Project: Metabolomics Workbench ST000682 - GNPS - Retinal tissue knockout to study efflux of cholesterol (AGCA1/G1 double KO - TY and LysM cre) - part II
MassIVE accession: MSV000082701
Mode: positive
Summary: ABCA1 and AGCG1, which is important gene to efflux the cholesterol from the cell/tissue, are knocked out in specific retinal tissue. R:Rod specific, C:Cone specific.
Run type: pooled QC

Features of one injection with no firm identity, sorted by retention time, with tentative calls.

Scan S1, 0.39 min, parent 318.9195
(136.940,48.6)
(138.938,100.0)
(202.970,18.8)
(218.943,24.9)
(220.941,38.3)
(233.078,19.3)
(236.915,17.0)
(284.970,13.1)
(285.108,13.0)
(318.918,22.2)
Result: Likely inorganic or metal-containing ion.

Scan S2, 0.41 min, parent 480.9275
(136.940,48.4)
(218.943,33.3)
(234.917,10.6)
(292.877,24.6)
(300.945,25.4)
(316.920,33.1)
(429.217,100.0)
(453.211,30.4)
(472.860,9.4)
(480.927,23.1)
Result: Likely inorganic or metal-containing ion.

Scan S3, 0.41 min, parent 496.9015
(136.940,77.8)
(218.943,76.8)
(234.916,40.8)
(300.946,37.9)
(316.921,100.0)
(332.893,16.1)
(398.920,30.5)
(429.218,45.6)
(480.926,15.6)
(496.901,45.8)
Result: Likely inorganic or metal-containing ion.

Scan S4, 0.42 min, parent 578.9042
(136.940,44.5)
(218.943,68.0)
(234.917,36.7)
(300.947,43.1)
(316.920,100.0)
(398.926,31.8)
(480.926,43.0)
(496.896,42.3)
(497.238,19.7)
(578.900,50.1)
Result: Likely inorganic or metal-containing ion.

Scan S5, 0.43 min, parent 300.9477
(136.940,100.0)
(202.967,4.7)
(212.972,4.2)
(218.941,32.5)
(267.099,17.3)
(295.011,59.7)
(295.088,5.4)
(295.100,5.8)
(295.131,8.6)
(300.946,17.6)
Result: Likely inorganic or metal-containing ion.

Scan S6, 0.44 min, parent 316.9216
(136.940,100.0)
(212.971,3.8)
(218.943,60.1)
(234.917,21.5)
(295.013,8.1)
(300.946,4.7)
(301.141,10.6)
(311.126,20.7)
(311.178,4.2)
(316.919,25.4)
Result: Reads as salt cluster ion (C4H9O8PNaK2+).

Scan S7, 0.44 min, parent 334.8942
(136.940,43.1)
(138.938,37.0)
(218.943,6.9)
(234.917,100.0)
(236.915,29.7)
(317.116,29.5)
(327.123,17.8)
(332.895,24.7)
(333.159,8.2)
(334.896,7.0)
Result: Likely inorganic or metal-containing ion.

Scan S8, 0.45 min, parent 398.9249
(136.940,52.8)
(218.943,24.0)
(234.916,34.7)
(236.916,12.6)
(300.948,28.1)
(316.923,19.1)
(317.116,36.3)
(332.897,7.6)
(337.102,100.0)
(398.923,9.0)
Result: Likely inorganic or metal-containing ion.

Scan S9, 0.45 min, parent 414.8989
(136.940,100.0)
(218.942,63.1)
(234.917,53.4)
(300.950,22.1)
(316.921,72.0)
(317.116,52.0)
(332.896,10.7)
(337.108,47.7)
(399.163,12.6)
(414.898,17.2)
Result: Likely inorganic or metal-containing ion.

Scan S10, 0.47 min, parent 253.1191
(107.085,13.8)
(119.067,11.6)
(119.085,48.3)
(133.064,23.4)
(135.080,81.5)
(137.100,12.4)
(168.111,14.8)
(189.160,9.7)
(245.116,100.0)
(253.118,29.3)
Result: Fragments with one fitting formula: 119.085 C9H11+, 107.085 C8H11+.

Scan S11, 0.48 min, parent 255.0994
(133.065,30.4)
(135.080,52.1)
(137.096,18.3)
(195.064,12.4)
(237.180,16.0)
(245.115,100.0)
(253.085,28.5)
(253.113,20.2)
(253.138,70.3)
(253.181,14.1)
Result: Fragments with one fitting formula: 137.096 C9H13O+.

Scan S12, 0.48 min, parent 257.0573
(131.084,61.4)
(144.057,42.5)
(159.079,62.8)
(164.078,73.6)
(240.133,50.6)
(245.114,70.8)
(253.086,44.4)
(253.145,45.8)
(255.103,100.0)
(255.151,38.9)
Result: Mass differences fit H3PO4 to 159.079.

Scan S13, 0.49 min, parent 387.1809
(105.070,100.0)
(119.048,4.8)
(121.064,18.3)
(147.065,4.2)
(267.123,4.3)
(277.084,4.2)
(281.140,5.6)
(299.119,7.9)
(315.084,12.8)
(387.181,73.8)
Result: [M+H]+ of C22H26O6; best candidate, uncertain: Cc1ccc(C2OC3COC(c4ccc(C)cc4)OC3C(C(O)CO)O2)cc1.
Ranked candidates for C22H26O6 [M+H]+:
- 0.59 Cc1ccc(C2OC3COC(c4ccc(C)cc4)OC3C(C(O)CO)O2)cc1
- 0.05 Cc1ccc(COC2OC3COC(c4ccc(C)cc4)OC3C(O)C2O)cc1
- 0.36 none of these
Peak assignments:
- 387.181 C22H27O6+ precursor
- 281.140 C15H21O5+
- 267.123 C14H19O5+
- 147.065 C6H11O4+
- 121.064 C8H9O+
- 119.048 C8H7O+
- 105.070 C8H9+

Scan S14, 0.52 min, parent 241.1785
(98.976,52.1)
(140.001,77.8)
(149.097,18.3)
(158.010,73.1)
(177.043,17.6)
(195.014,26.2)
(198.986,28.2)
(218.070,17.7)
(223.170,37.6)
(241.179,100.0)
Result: Best ion formula, uncertain: C14H25O3+. The call may need more than this one scan. Much of the strong signal is not assigned to this ion.

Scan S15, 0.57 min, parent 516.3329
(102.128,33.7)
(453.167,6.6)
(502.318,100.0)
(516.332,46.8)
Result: Tentative formulas, best first: C30H46NO6+, score 0.44. Fragments with one fitting formula: 102.128 C6H16N+.

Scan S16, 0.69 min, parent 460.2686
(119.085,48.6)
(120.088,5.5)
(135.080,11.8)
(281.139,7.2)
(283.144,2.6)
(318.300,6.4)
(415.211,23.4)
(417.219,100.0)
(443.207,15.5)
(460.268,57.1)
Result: Mass differences fit C2H7N to 415.211. Fragments with one fitting formula: 119.085 C9H11+.

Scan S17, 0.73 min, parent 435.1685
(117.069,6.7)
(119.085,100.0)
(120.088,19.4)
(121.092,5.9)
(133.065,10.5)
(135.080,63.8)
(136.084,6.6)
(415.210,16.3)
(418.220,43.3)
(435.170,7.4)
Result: Fragments with one fitting formula: 119.085 C9H11+, 117.069 C9H9+.

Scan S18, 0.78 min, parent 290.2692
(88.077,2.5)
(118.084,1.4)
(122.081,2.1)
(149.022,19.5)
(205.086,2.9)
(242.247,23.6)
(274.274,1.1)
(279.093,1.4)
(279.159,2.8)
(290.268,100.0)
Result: Best ion formula, uncertain: C16H36NO3+. The call may need more than this one scan.

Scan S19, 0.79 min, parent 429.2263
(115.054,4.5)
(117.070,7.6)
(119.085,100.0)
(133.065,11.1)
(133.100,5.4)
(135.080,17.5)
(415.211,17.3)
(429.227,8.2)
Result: Best ion formula, uncertain: C25H33O6+.
Ranked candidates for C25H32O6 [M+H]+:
- 0.09 Cc1ccc(C2OC3COC(c4ccc(C(C)C)cc4)OC3C(C(O)CO)O2)cc1C
- 0.05 Cc1ccc(C2OCC3OC(c4ccc(C(C)C)cc4)OC(C(O)CO)C3O2)cc1C
- 0.86 none of these
Peak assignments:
- 429.227 C25H33O6+ precursor
- 415.211 C24H31O6+ (CH2 lost)
- 135.080 C9H11O+
- 133.100 C10H13+
- 133.065 C9H9O+
- 119.085 C9H11+
- 117.070 C9H9+
- 115.054 C9H7+

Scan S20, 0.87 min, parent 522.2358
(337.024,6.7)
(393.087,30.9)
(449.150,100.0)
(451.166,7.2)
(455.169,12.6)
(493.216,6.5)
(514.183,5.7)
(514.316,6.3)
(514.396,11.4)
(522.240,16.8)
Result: Tentative formulas, best first: C23H40NO10S+, score 0.08.

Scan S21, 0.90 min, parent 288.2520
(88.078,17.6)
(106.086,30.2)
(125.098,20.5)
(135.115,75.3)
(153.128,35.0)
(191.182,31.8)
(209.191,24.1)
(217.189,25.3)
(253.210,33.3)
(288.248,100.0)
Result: Fragments with one fitting formula: 106.086 C4H12NO2+.

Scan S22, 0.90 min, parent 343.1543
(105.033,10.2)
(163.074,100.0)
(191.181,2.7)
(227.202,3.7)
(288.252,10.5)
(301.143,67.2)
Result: [M+H]+ of C20H22O5; a weak lead is Di(propylene glycol) dibenzoate, CC(COCC(C)OC(=O)c1ccccc1)OC(=O)c1ccccc1 or something close to it.
Ranked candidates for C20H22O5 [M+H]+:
- 0.45 Di(propylene glycol) dibenzoate, CC(COCC(C)OC(=O)c1ccccc1)OC(=O)c1ccccc1
- 0.19 2-(2-benzoyloxypropoxy)propyl benzoate, CC(COC(=O)c1ccccc1)OCC(C)OC(=O)c1ccccc1
- 0.09 3-(3-benzoyloxypropoxy)propyl benzoate, O=C(OCCCOCCCOC(=O)c1ccccc1)c1ccccc1
- 0.05 2-(1-benzoyloxypropan-2-yloxy)propyl benzoate, CC(COC(=O)c1ccccc1)OC(C)COC(=O)c1ccccc1
- 0.03 3-(2-benzoyloxypropoxy)propyl benzoate, CC(COCCCOC(=O)c1ccccc1)OC(=O)c1ccccc1
- 0.19 none of these
Peak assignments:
- 301.143 C18H21O4+ (C2H2O lost)
- 163.074 C10H11O2+
- 105.033 C7H5O+

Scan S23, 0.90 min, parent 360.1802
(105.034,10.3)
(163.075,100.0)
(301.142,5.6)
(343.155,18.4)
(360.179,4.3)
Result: [M+NH4]+ of C20H22O5; a weak lead is Di(propylene glycol) dibenzoate, CC(COCC(C)OC(=O)c1ccccc1)OC(=O)c1ccccc1 or something close to it.
Ranked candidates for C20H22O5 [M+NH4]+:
- 0.40 Di(propylene glycol) dibenzoate, CC(COCC(C)OC(=O)c1ccccc1)OC(=O)c1ccccc1
- 0.08 3-(3-benzoyloxypropoxy)propyl benzoate, O=C(OCCCOCCCOC(=O)c1ccccc1)c1ccccc1
- 0.04 2-(2-benzoyloxypropoxy)propyl benzoate, CC(COC(=O)c1ccccc1)OCC(C)OC(=O)c1ccccc1
- 0.03 2-(1-benzoyloxypropan-2-yloxy)propyl benzoate, CC(COC(=O)c1ccccc1)OC(C)COC(=O)c1ccccc1
- 0.45 none of these
Peak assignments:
- 360.179 C20H26NO5+ precursor
- 343.155 C20H23O5+ (NH3 lost)
- 301.142 C18H21O4+ (C2H5NO lost)
- 163.075 C10H11O2+
- 105.034 C7H5O+

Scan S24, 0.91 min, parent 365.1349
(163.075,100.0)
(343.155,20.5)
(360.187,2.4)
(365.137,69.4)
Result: [M+Na]+ of C20H22O5; a weak lead is Di(propylene glycol) dibenzoate, CC(COCC(C)OC(=O)c1ccccc1)OC(=O)c1ccccc1 or something close to it. Another ion of the same compound would help confirm this.
Peak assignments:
- 365.137 C20H22NaO5+ precursor
- 163.075 C10H11O2+

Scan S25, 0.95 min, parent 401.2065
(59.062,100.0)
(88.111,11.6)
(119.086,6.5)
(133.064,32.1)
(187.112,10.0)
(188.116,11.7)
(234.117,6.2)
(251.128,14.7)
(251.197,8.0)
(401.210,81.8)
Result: Fragments with one fitting formula: 119.086 C9H11+, 88.111 C5H14N+.

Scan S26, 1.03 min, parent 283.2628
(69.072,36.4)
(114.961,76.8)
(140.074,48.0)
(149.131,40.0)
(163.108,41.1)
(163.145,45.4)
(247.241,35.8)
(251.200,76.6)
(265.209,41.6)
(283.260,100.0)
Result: Mass differences fit 2 H2O to 247.241.

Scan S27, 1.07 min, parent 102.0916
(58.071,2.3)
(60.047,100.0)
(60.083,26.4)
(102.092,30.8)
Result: Best ion formula, uncertain: C5H12NO+. Much of the strong signal is not assigned to this ion.

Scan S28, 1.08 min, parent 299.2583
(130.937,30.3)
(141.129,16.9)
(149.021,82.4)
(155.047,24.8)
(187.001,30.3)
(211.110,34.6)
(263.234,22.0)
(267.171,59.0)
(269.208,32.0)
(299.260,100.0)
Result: Best ion formula, uncertain: C18H35O3+. Another ion of the same compound would help confirm this. Much of the strong signal is not assigned to this ion.

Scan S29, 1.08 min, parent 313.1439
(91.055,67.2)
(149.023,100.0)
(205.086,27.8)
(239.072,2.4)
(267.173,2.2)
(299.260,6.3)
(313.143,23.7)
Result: [M+H]+ of C19H20O4; probably Benzyl butyl phthalate, CCCCOC(=O)c1ccccc1C(=O)OCc1ccccc1 or a near isomer. Class: Benzene and substituted derivatives.
Ranked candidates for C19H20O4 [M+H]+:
- 0.45 Benzyl butyl phthalate, CCCCOC(=O)c1ccccc1C(=O)OCc1ccccc1
- 0.55 none of these
Peak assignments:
- 313.143 C19H21O4+ precursor
- 205.086 C12H13O3+
- 149.023 C8H5O3+
- 91.055 C7H7+

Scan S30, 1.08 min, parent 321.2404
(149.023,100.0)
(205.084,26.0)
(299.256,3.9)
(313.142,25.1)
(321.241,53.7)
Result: Composition C18H34NaO3+; not identified further. Another ion of the same compound would help confirm this.

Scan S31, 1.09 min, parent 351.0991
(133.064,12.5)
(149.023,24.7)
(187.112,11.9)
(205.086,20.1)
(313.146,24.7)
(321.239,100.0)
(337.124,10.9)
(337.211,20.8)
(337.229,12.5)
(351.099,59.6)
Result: Best ion formula, uncertain: C19H20KO4+. Another ion of the same compound would help confirm this. Much of the strong signal is not assigned to this ion.

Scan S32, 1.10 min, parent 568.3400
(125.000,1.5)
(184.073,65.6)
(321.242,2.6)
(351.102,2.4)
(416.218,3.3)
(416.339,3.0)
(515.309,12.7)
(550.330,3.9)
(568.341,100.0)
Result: Probably LPC 22:6, C30H50NO7P, as [M+H]+.
Peak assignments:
- 568.341 C30H51NO7P+ precursor
- 550.330 C30H49NO6P+ (H2O lost)
- 416.218 C20H35NO6P+
- 184.073 C5H15NO4P+

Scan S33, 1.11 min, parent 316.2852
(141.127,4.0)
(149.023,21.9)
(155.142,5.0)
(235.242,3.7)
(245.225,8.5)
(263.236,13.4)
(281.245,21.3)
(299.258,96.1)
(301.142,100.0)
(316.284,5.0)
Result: Likely formula C18H34O3 ([M+NH4]+, ion C18H38NO3+).

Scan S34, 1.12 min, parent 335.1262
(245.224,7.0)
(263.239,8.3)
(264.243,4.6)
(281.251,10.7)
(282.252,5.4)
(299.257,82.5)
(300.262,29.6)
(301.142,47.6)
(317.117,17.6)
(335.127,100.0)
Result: Composition C19H20NaO4+; not identified further. Another ion of the same compound would help confirm this. Much of the strong signal is not assigned to this ion.
